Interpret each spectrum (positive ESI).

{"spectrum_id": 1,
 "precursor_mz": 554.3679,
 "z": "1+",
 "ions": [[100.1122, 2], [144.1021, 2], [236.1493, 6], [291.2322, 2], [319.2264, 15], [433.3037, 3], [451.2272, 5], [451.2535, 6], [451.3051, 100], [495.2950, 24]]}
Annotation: Precursor loses C3H9N to 495.2950. Formula candidates: C30H52NO8+, score 0.40. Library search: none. Retention 895 s.

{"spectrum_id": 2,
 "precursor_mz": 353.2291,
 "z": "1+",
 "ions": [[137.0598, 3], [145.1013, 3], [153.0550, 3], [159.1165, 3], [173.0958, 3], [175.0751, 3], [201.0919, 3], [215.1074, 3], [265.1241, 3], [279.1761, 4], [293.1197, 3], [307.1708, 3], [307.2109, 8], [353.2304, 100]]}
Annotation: By mass alone: 159.1165 C12H15+, 153.0550 C8H9O3+, 145.1013 C11H13+, 137.0598 C8H9O2+. No confident formula. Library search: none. Retention 897 s.

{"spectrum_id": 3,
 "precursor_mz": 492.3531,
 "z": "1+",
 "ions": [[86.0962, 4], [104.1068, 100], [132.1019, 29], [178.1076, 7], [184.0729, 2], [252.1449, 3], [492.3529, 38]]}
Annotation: Tentative composition C25H50NO8+. Estimated probability 0.57. Retention 898 s.
Assigned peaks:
  m/z 86.0962 C5H12N+
  m/z 104.1068 C5H14NO+
  m/z 132.1019 C6H14NO2+
  m/z 178.1076 C7H16NO4+
  m/z 492.3529 C25H50NO8+ precursor

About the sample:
Source given for the study: environmental samples
Instrument: Q Exactive
Preparation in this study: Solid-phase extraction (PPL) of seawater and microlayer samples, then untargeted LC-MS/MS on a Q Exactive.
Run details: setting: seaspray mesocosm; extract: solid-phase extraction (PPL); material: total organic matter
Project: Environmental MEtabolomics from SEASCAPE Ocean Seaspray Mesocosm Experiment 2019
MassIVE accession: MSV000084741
